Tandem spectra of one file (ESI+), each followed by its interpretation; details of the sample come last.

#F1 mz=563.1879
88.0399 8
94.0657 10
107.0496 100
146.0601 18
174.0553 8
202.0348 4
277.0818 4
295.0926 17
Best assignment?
Small ions: 146.0601 C9H8NO+, 107.0496 C7H7O+, 94.0657 C6H8N+, 88.0399 C3H6NO2+. Candidate ion formulas, none certain: C26H31N2O12+ (90% of fragment height). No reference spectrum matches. Energy setting: 27.5.

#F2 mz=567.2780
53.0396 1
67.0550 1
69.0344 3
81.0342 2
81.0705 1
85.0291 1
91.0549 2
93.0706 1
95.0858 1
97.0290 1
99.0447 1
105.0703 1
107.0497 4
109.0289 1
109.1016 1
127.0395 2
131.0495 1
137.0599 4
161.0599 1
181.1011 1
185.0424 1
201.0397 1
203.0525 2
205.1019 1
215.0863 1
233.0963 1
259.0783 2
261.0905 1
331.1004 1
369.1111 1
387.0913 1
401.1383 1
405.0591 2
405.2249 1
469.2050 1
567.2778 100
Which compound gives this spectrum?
Small ions: 127.0395 C6H7O3+, 109.1016 C8H13+, 109.0289 C6H5O2+, 107.0497 C7H7O+, 105.0703 C8H9+, 99.0447 C5H7O2+, 97.0290 C5H5O2+, 95.0858 C7H11+, 93.0706 C7H9+, 91.0549 C7H7+, 85.0291 C4H5O2+, 81.0705 C6H9+, 81.0342 C5H5O+, 67.0550 C5H7+. Possible markers: 91.0549 (benzyl or tropylium). No formula scored well. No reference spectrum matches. Energy setting: 27.5.

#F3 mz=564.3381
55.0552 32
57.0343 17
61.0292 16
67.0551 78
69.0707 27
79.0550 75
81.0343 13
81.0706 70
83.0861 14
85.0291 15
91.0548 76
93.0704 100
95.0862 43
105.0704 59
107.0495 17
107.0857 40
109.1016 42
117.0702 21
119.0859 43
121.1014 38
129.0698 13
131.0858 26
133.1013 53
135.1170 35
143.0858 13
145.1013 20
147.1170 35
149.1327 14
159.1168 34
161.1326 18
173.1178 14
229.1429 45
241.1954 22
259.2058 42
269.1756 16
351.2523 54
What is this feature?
C27H50NO11+; most likely C27H46O11 as [M+NH4]+. No structure assigned. Energy setting: 27.5.
Peak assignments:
- 55.0552 C4H7+
- 57.0343 C3H5O+
- 61.0292 C2H5O2+
- 67.0551 C5H7+
- 69.0707 C5H9+
- 79.0550 C6H7+
- 81.0343 C5H5O+
- 81.0706 C6H9+
- 83.0861 C6H11+
- 85.0291 C4H5O2+
- 91.0548 C7H7+
- 93.0704 C7H9+
- 95.0862 C7H11+
- 105.0704 C8H9+
- 107.0495 C7H7O+
- 107.0857 C8H11+
- 109.1016 C8H13+
- 117.0702 C9H9+
- 119.0859 C9H11+
- 121.1014 C9H13+
- 129.0698 C10H9+
- 131.0858 C10H11+
- 133.1013 C10H13+
- 135.1170 C10H15+
- 143.0858 C11H11+
- 145.1013 C11H13+
- 147.1170 C11H15+
- 149.1327 C11H17+
- 159.1168 C12H15+
- 161.1326 C12H17+
- 173.1178 C9H17O3+
- 241.1954 C18H25+
- 259.2058 C18H27O+
- 269.1756 C15H25O4+

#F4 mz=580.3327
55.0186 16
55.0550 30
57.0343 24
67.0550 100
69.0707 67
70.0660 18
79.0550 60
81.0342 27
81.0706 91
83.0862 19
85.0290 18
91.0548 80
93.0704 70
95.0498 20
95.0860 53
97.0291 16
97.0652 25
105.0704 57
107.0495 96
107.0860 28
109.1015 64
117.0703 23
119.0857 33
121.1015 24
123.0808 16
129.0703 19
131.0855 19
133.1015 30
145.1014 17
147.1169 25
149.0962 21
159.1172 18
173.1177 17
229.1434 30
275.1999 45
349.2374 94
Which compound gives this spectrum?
Small ions: 173.1177 C9H17O3+, 159.1172 C12H15+, 149.0962 C10H13O+, 147.1169 C11H15+, 145.1014 C11H13+, 133.1015 C10H13+, 131.0855 C10H11+, 129.0703 C10H9+, 123.0808 C8H11O+, 121.1015 C9H13+, 119.0857 C9H11+, 117.0703 C9H9+, 109.1015 C8H13+, 107.0860 C8H11+, 107.0495 C7H7O+, 105.0704 C8H9+, 97.0652 C6H9O+, 97.0291 C5H5O2+, 95.0860 C7H11+, 95.0498 C6H7O+, 93.0704 C7H9+, 91.0548 C7H7+, 85.0290 C4H5O2+, 83.0862 C6H11+, 81.0706 C6H9+, 81.0342 C5H5O+, 79.0550 C6H7+. Possible markers: 91.0548 (benzyl or tropylium). No formula scored well. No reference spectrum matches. Energy setting: 27.5.

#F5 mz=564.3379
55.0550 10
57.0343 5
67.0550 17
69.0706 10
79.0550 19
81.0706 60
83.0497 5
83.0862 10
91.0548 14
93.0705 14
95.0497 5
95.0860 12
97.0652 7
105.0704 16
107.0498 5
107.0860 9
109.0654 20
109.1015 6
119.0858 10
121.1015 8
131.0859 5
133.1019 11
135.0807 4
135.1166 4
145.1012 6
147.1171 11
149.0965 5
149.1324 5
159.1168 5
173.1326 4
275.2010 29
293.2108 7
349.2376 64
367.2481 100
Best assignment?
A weak lead: MGMG 18:3;O2, C27H46O11, [M+NH4]+. Energy setting: 27.5.
Peak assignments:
- 55.0550 C4H7+
- 57.0343 C3H5O+
- 67.0550 C5H7+
- 69.0706 C5H9+
- 79.0550 C6H7+
- 81.0706 C6H9+
- 83.0497 C5H7O+
- 83.0862 C6H11+
- 91.0548 C7H7+
- 93.0705 C7H9+
- 95.0497 C6H7O+
- 95.0860 C7H11+
- 97.0652 C6H9O+
- 105.0704 C8H9+
- 107.0498 C7H7O+
- 107.0860 C8H11+
- 109.0654 C7H9O+
- 109.1015 C8H13+
- 119.0858 C9H11+
- 121.1015 C9H13+
- 131.0859 C10H11+
- 133.1019 C10H13+
- 135.0807 C9H11O+
- 135.1166 C10H15+
- 145.1012 C11H13+
- 147.1171 C11H15+
- 149.0965 C10H13O+
- 149.1324 C11H17+
- 159.1168 C12H15+
- 173.1326 C13H17+
- 275.2010 C18H27O2+
- 367.2481 C21H35O5+

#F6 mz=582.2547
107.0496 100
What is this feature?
Ion formula probably C28H40NO12+. Energy setting: 27.5.
Peak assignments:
- 107.0496 C7H7O+

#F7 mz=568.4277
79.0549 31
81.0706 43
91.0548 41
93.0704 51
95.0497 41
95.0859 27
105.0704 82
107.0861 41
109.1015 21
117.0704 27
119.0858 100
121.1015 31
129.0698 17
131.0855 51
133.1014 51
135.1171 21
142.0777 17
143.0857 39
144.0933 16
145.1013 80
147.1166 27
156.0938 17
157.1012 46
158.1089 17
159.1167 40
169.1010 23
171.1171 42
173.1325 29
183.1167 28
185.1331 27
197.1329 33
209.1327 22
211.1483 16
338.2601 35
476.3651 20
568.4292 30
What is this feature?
Small ions: 173.1325 C13H17+, 171.1171 C13H15+, 157.1012 C12H13+, 145.1013 C11H13+, 143.0857 C11H11+, 135.1171 C10H15+, 133.1014 C10H13+, 131.0855 C10H11+, 129.0698 C10H9+, 121.1015 C9H13+, 119.0858 C9H11+, 117.0704 C9H9+, 109.1015 C8H13+, 107.0861 C8H11+, 105.0704 C8H9+, 95.0859 C7H11+, 95.0497 C6H7O+, 93.0704 C7H9+, 91.0548 C7H7+, 81.0706 C6H9+, 79.0549 C6H7+. Possible markers: 91.0548 (benzyl or tropylium). No formula scored well. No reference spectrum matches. Energy setting: 27.5.

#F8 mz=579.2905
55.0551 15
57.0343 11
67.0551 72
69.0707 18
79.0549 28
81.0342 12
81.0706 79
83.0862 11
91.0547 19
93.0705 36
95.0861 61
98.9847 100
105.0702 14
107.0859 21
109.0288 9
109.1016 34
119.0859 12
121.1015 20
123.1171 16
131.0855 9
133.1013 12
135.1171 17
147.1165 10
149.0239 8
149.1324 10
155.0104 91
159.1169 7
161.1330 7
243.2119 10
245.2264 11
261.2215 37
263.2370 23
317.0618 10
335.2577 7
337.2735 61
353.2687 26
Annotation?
Small ions: 161.1330 C12H17+, 159.1169 C12H15+, 135.1171 C10H15+, 133.1013 C10H13+, 131.0855 C10H11+, 123.1171 C9H15+, 121.1015 C9H13+, 119.0859 C9H11+, 109.1016 C8H13+, 109.0288 C6H5O2+, 107.0859 C8H11+, 105.0702 C8H9+, 95.0861 C7H11+, 93.0705 C7H9+, 91.0547 C7H7+, 83.0862 C6H11+, 81.0706 C6H9+, 81.0342 C5H5O+, 79.0549 C6H7+. Possible markers: 91.0547 (benzyl or tropylium). Candidate ion formulas, none certain: C25H49NaO11P+ (86% of fragment height). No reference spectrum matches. Energy setting: 27.5.

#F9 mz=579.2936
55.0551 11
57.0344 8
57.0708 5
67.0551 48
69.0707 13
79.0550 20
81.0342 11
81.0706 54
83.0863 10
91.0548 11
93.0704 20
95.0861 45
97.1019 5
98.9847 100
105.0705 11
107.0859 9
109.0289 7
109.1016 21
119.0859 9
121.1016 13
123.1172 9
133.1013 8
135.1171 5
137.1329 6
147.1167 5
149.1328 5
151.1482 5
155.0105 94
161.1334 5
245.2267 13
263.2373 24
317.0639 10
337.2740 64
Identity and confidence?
Ion formula probably C27H48O11P+. Energy setting: 27.5.
Peak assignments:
- 55.0551 C4H7+
- 57.0344 C3H5O+
- 57.0708 C4H9+
- 67.0551 C5H7+
- 69.0707 C5H9+
- 79.0550 C6H7+
- 81.0342 C5H5O+
- 81.0706 C6H9+
- 83.0863 C6H11+
- 91.0548 C7H7+
- 93.0704 C7H9+
- 95.0861 C7H11+
- 97.1019 C7H13+
- 98.9847 H4O4P+
- 105.0705 C8H9+
- 107.0859 C8H11+
- 109.0289 C6H5O2+
- 109.1016 C8H13+
- 119.0859 C9H11+
- 121.1016 C9H13+
- 123.1172 C9H15+
- 133.1013 C10H13+
- 135.1171 C10H15+
- 137.1329 C10H17+
- 147.1167 C11H15+
- 149.1328 C11H17+
- 151.1482 C11H19+
- 155.0105 C3H8O5P+
- 161.1334 C12H17+
- 245.2267 C18H29+
- 263.2373 C18H31O+
- 317.0639 C9H18O10P+
- 337.2740 C21H37O3+

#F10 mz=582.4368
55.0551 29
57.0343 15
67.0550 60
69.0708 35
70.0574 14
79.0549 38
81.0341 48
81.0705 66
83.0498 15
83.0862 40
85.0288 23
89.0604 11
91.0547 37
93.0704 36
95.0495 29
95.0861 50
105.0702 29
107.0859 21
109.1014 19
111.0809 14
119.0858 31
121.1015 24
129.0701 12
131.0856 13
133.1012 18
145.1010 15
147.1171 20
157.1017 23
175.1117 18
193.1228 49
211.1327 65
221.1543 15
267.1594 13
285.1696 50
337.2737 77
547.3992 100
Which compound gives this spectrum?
Ion formula C33H60NO7+; adduct and structure open. Energy setting: 27.5.
Peak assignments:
- 55.0551 C4H7+
- 57.0343 C3H5O+
- 67.0550 C5H7+
- 69.0708 C5H9+
- 79.0549 C6H7+
- 81.0341 C5H5O+
- 81.0705 C6H9+
- 83.0498 C5H7O+
- 83.0862 C6H11+
- 85.0288 C4H5O2+
- 91.0547 C7H7+
- 93.0704 C7H9+
- 95.0495 C6H7O+
- 95.0861 C7H11+
- 105.0702 C8H9+
- 107.0859 C8H11+
- 109.1014 C8H13+
- 111.0809 C7H11O+
- 119.0858 C9H11+
- 121.1015 C9H13+
- 129.0701 C10H9+
- 131.0856 C10H11+
- 133.1012 C10H13+
- 145.1010 C11H13+
- 147.1171 C11H15+
- 157.1017 C12H13+
- 175.1117 C12H15O+
- 193.1228 C12H17O2+
- 211.1327 C12H19O3+
- 221.1543 C14H21O2+
- 267.1594 C15H23O4+

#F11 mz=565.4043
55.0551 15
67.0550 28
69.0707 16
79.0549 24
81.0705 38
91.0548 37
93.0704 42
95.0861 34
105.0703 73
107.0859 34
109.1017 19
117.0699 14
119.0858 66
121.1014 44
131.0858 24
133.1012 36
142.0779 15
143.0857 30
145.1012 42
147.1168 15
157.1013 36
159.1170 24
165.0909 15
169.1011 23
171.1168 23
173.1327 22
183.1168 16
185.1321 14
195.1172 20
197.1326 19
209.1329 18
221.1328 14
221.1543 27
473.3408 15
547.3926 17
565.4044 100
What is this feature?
Tentatively CC(C#CC1=C(C)CC(O)CC1(C)C)=CC=CC(C)=CC=CC=C(C)C=CC=C(C)C#CC1C(C)=CC(O)CC1(C)C or a related isomer (C40H52O2, [M+H]+). Likely class: Prenol lipids. Energy setting: 27.5.
Peak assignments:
- 55.0551 C4H7+
- 67.0550 C5H7+
- 69.0707 C5H9+
- 79.0549 C6H7+
- 81.0705 C6H9+
- 91.0548 C7H7+
- 93.0704 C7H9+
- 95.0861 C7H11+
- 105.0703 C8H9+
- 107.0859 C8H11+
- 109.1017 C8H13+
- 117.0699 C9H9+
- 119.0858 C9H11+
- 121.1014 C9H13+
- 131.0858 C10H11+
- 133.1012 C10H13+
- 142.0779 C11H10+•
- 143.0857 C11H11+
- 145.1012 C11H13+
- 147.1168 C11H15+
- 157.1013 C12H13+
- 159.1170 C12H15+
- 165.0909 C10H13O2+
- 169.1011 C13H13+
- 171.1168 C13H15+
- 173.1327 C13H17+
- 183.1168 C14H15+
- 185.1321 C14H17+
- 195.1172 C15H15+
- 197.1326 C15H17+
- 209.1329 C16H17+
- 221.1328 C17H17+
- 221.1543 C14H21O2+
- 565.4044 C40H53O2+ (precursor)
Chance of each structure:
- violaxanthin, CC(C=CC=C(C)C=CC12OC1(C)CC(O)CC2(C)C)=CC=CC=C(C)C=CC=C(C)C=CC12OC1(C)CC(O)CC2(C)C as [M+H-2H2O]+, p=0.05
- CC(C#CC1=C(C)CC(O)CC1(C)C)=CC=CC(C)=CC=CC=C(C)C=CC=C(C)C#CC1C(C)=CC(O)CC1(C)C as [M+H]+, p=0.05
- none of these, p=0.90

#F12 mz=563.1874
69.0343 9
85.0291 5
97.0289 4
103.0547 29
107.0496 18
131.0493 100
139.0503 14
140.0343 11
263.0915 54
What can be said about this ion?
Candidate ion formulas, none certain: C26H31N2O12+ (87% of fragment height). Assuming C26H31N2O12+: main product ions: 263.0915 C14H15O5+, 140.0343 C6H6NO3+, 139.0503 C6H7N2O2+, 131.0493 C9H7O+, 107.0496 C7H7O+, 103.0547 C8H7+, 97.0289 C5H5O2+, 85.0291 C4H5O2+, 69.0343 C4H5O+. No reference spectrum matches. Energy setting: 27.5.

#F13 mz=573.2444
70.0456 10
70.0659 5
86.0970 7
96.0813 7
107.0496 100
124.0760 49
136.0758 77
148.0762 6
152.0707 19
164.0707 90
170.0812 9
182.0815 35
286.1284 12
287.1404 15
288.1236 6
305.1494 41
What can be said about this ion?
Small ions: 152.0707 C8H10NO2+, 136.0758 C8H10NO+, 124.0760 C7H10NO+, 107.0496 C7H7O+, 96.0813 C6H10N+, 86.0970 C5H12N+. Possible markers: 136.0758 (tyrosine immonium). No formula scored well. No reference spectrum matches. Energy setting: 27.5.

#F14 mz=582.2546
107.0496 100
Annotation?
Ion formula probably C28H40NO12+. Energy setting: 27.5.
Peak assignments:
- 107.0496 C7H7O+

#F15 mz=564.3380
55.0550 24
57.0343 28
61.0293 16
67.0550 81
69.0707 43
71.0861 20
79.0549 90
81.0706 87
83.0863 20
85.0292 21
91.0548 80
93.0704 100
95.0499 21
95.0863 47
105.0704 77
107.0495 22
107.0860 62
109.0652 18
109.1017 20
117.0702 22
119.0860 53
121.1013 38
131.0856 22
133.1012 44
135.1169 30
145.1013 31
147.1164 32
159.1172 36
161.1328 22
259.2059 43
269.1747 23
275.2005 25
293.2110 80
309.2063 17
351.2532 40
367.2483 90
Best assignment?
C27H50NO11+; most likely C27H46O11 as [M+NH4]+. No structure assigned. Energy setting: 27.5.
Peak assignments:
- 55.0550 C4H7+
- 57.0343 C3H5O+
- 61.0293 C2H5O2+
- 67.0550 C5H7+
- 69.0707 C5H9+
- 71.0861 C5H11+
- 79.0549 C6H7+
- 81.0706 C6H9+
- 83.0863 C6H11+
- 85.0292 C4H5O2+
- 91.0548 C7H7+
- 93.0704 C7H9+
- 95.0499 C6H7O+
- 95.0863 C7H11+
- 105.0704 C8H9+
- 107.0495 C7H7O+
- 107.0860 C8H11+
- 109.0652 C7H9O+
- 109.1017 C8H13+
- 117.0702 C9H9+
- 119.0860 C9H11+
- 121.1013 C9H13+
- 131.0856 C10H11+
- 133.1012 C10H13+
- 135.1169 C10H15+
- 145.1013 C11H13+
- 147.1164 C11H15+
- 159.1172 C12H15+
- 161.1328 C12H17+
- 259.2059 C18H27O+
- 269.1747 C15H25O4+
- 275.2005 C18H27O2+
- 309.2063 C18H29O4+
- 351.2532 C21H35O4+
- 367.2483 C21H35O5+

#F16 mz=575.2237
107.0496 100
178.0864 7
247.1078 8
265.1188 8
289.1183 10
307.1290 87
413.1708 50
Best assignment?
C28H35N2O11+; most likely C28H34N2O11 as [M+H]+. No structure assigned. Energy setting: 27.5.
Peak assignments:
- 107.0496 C7H7O+
- 178.0864 C10H12NO2+
- 247.1078 C13H15N2O3+
- 265.1188 C13H17N2O4+
- 289.1183 C15H17N2O4+
- 307.1290 C15H19N2O5+
- 413.1708 C22H25N2O6+

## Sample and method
Organism listed for the study: Bletilla striata
Mass spectrometer: Q Exactive
Dataset: Reference metabolome of Bletilla striata, several tissues, redundant spectra removed
